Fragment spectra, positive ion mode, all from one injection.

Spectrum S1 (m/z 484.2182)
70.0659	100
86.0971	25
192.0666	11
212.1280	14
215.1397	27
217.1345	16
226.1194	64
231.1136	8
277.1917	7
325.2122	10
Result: Best ion formula, uncertain: C24H30N5O6+. This ion alone may not settle the call. Estimated probability 0.70. Retention 495 s.
Peak formulas, by exact mass: 70.0659: C4H8N+ | 86.0971: C5H12N+ | 192.0666: C10H10NO3+ | 212.1280: C9H16N4O2+• | 215.1397: C10H19N2O3+ | 217.1345: C13H17N2O+ | 226.1194: C10H16N3O3+ | 231.1136: C13H15N2O2+ | 277.1917: C16H25N2O2+

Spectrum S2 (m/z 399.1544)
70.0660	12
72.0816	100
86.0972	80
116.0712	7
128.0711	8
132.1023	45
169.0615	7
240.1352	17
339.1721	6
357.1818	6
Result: By mass alone: 169.0615 C7H9N2O3+, 132.1023 C6H14NO2+, 128.0711 C6H10NO2+, 116.0712 C5H10NO2+, 86.0972 C5H12N+, 72.0816 C4H10N+, 70.0660 C4H8N+. No formula scored well. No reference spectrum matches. Retention 496 s.

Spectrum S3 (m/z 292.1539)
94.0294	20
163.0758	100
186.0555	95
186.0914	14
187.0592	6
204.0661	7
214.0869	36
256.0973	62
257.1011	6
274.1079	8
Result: Best ion formula, uncertain: C16H22NO4+. Estimated probability 0.84. Retention 498 s.
Peak formulas, by exact mass: 94.0294: C5H4NO+ (loss of C11H18O3) | 163.0758: C10H11O2+ (loss of C6H11NO2) | 186.0914: C12H12NO+ (loss of C4H10O3) | 204.0661: C11H10NO3+ (loss of C5H12O) | 214.0869: C13H12NO2+ (loss of C3H10O2)

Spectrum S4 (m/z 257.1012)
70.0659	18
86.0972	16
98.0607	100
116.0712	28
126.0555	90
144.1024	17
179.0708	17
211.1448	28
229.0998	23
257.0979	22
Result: By mass alone: 126.0555 C6H8NO2+, 116.0712 C5H10NO2+, 98.0607 C5H8NO+, 86.0972 C5H12N+, 70.0659 C4H8N+. No formula scored well. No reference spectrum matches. Retention 500 s.

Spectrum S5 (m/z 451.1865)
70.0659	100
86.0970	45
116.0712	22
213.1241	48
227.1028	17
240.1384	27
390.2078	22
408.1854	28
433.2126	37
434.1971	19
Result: By mass alone: 116.0712 C5H10NO2+, 86.0970 C5H12N+, 70.0659 C4H8N+. No formula scored well. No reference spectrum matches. Retention 494 s.

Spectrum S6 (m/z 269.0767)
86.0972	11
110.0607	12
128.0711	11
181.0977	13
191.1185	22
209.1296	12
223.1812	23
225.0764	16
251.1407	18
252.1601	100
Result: By mass alone: 128.0711 C6H10NO2+, 110.0607 C6H8NO+, 86.0972 C5H12N+. No formula scored well. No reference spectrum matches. Retention 494 s.

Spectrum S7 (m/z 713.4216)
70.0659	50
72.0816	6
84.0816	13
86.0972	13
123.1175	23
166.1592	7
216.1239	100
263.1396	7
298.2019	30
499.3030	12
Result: By mass alone: 123.1175 C9H15+, 86.0972 C5H12N+, 84.0816 C5H10N+, 72.0816 C4H10N+, 70.0659 C4H8N+. Tentative formulas, best first: C36H61N2O12+, score 0.22. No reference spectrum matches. Retention 497 s.

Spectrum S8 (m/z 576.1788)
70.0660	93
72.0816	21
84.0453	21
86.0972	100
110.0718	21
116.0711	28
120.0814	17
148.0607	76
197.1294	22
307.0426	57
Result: By mass alone: 120.0814 C8H10N+, 116.0711 C5H10NO2+, 110.0718 C5H8N3+, 86.0972 C5H12N+, 84.0453 C4H6NO+, 72.0816 C4H10N+, 70.0660 C4H8N+. No formula scored well. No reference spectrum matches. Retention 497 s.

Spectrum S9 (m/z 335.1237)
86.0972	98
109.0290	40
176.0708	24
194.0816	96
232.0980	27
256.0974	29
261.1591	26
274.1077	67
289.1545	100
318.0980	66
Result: Best ion formula, uncertain: C16H19N2O6+. Estimated probability 0.72. Retention 497 s.
Peak formulas, by exact mass: 86.0972: C5H12N+ | 109.0290: C6H5O2+ | 176.0708: C10H10NO2+ (loss of C6H9NO4) | 194.0816: C10H12NO3+ (loss of C6H7NO3) | 232.0980: C13H14NO3+ (loss of C3H5NO3) | 256.0974: C15H14NO3+ (loss of CH5NO3) | 274.1077: C15H16NO4+ (loss of CH3NO2) | 318.0980: C16H16NO6+ (loss of NH3)

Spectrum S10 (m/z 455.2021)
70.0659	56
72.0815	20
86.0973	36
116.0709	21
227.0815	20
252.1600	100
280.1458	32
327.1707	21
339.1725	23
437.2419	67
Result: By mass alone: 116.0709 C5H10NO2+, 86.0973 C5H12N+, 72.0815 C4H10N+, 70.0659 C4H8N+. No formula scored well. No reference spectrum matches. Retention 494 s.

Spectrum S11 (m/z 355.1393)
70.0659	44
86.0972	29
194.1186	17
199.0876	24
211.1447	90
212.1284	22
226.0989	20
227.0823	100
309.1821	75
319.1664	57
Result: Neutral losses: C5H7NO3 to 226.0989. By mass alone: 86.0972 C5H12N+, 70.0659 C4H8N+. No formula scored well. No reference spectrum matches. Retention 491 s.

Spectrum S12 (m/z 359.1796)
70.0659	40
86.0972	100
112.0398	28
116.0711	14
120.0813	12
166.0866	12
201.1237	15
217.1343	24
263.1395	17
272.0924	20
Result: By mass alone: 120.0813 C8H10N+, 116.0711 C5H10NO2+, 112.0398 C5H6NO2+, 86.0972 C5H12N+, 70.0659 C4H8N+. No formula scored well. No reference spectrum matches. Retention 486 s.

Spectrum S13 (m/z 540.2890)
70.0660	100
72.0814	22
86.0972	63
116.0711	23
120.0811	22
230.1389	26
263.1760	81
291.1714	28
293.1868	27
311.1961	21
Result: By mass alone: 120.0811 C8H10N+, 116.0711 C5H10NO2+, 86.0972 C5H12N+, 72.0814 C4H10N+, 70.0660 C4H8N+. No formula scored well. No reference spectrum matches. Retention 493 s.

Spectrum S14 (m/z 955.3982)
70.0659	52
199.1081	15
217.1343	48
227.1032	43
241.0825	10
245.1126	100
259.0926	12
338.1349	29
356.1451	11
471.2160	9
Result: By mass alone: 70.0659 C4H8N+. No formula scored well. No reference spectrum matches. Retention 488 s.

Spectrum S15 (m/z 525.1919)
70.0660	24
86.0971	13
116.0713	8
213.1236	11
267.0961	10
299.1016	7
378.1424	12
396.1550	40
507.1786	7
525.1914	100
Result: By mass alone: 116.0713 C5H10NO2+, 86.0971 C5H12N+, 70.0660 C4H8N+. No formula scored well. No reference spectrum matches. Retention 486 s.

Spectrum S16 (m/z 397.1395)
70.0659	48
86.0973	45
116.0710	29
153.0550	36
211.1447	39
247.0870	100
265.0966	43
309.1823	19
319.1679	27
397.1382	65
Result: By mass alone: 153.0550 C8H9O3+, 116.0710 C5H10NO2+, 86.0973 C5H12N+, 70.0659 C4H8N+. No formula scored well. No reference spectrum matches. Retention 496 s.

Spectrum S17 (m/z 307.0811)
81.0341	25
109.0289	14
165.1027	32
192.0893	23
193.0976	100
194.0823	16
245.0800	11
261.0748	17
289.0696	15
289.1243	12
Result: Best ion formula, uncertain: C15H15O7+. Retention 499 s.

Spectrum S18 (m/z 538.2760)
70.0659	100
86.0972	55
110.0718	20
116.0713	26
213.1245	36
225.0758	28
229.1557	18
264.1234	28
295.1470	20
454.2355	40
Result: By mass alone: 116.0713 C5H10NO2+, 110.0718 C5H8N3+, 86.0972 C5H12N+, 70.0659 C4H8N+. Tentative formulas, best first: C26H40N3O9+, score 0.34. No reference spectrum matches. Retention 504 s.

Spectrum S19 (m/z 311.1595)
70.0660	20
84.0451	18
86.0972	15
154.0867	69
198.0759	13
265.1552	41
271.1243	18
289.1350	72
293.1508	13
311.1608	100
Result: Neutral losses: H2O to 293.1508, CH2O2 to 265.1552. By mass alone: 154.0867 C8H12NO2+, 86.0972 C5H12N+, 84.0451 C4H6NO+. No formula scored well. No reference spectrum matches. Retention 489 s.

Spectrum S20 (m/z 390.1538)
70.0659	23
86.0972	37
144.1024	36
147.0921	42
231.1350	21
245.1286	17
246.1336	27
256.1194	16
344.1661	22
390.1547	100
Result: By mass alone: 147.0921 C9H11N2+, 144.1024 C7H14NO2+, 86.0972 C5H12N+, 70.0659 C4H8N+. No formula scored well. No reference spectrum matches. Retention 488 s.

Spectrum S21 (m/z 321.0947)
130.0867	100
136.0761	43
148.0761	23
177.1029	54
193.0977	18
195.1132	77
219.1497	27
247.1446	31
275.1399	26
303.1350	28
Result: By mass alone: 136.0761 C8H10NO+, 130.0867 C6H12NO2+. No formula scored well. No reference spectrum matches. Retention 503 s.

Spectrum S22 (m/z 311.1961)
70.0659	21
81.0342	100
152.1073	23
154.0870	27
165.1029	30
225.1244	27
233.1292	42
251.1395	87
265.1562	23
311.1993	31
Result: Neutral losses: C2H6O to 265.1562. Tentative formulas, best first: C16H27N2O4+, score 0.71. The first would be C16H26N2O4 as [M+H]+. If C16H27N2O4+: assigned ions: 265.1562 C14H21N2O3+, 251.1395 C13H19N2O3+, 233.1292 C13H17N2O2+, 225.1244 C11H17N2O3+, 165.1029 C9H13N2O+, 154.0870 C8H12NO2+, 152.1073 C9H14NO+, 81.0342 C5H5O+, 70.0659 C4H8N+. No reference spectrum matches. Retention 495 s.

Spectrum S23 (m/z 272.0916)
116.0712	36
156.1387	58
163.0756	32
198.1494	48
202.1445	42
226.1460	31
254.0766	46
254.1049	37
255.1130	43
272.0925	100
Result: Best ion formula, uncertain: C15H14NO4+. A better scan would help confirm this. Retention 504 s.

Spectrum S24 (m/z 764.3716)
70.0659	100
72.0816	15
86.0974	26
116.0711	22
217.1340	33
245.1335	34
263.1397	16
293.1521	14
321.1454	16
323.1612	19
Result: By mass alone: 116.0711 C5H10NO2+, 72.0816 C4H10N+, 70.0659 C4H8N+. No formula scored well. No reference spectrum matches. Retention 503 s.

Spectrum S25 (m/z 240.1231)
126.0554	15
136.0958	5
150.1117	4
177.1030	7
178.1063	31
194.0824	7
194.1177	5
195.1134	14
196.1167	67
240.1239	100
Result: Best ion formula, uncertain: C12H18NO4+. Retention 502 s.

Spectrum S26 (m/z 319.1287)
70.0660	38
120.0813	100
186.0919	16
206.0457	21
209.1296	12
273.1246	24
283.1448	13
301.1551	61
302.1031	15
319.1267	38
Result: Likely formula C16H18N2O5 ([M+H]+, ion C16H19N2O5+). Estimated probability 0.76. Retention 500 s.
Peak formulas, by exact mass: 70.0660: C4H8N+ | 120.0813: C8H10N+ (loss of C8H9NO5) | 186.0919: C12H12NO+ (loss of C4H7NO4) | 206.0457: C10H8NO4+ (loss of C6H11NO) | 273.1246: C15H17N2O3+ (loss of CH2O2) | 302.1031: C16H16NO5+ (loss of NH3) | 319.1267: precursor

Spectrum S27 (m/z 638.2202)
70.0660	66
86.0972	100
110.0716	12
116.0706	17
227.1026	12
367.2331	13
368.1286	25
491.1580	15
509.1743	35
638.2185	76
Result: By mass alone: 110.0716 C5H8N3+, 86.0972 C5H12N+, 70.0660 C4H8N+. No formula scored well. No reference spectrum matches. Retention 491 s.

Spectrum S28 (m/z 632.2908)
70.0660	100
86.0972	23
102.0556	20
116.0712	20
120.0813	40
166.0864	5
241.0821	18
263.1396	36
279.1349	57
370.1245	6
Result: By mass alone: 120.0813 C8H10N+, 116.0712 C5H10NO2+, 102.0556 C4H8NO2+, 86.0972 C5H12N+, 70.0660 C4H8N+. No formula scored well. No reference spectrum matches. Retention 502 s.

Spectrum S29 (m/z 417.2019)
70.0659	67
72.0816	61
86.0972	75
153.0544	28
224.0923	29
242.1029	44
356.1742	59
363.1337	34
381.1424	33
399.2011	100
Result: By mass alone: 86.0972 C5H12N+, 72.0816 C4H10N+, 70.0659 C4H8N+. No formula scored well. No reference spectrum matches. Retention 494 s.

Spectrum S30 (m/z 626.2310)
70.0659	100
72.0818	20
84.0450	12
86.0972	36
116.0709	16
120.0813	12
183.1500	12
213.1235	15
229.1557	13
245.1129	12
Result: By mass alone: 120.0813 C8H10N+, 116.0709 C5H10NO2+, 86.0972 C5H12N+, 84.0450 C4H6NO+, 70.0659 C4H8N+. No formula scored well. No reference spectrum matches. Retention 498 s.

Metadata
Source given for the study: cereal vinegar sediment (food)
Mass spectrometer: Q Exactive HF-X
Method: positive mode, HSS T3, Q Exactive HF-X
Material: cereal vinegar sediment
Extract: 80% methanol
Dataset: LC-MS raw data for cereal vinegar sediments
Tags: cereal vinegar sediment, LC-MS
Accession: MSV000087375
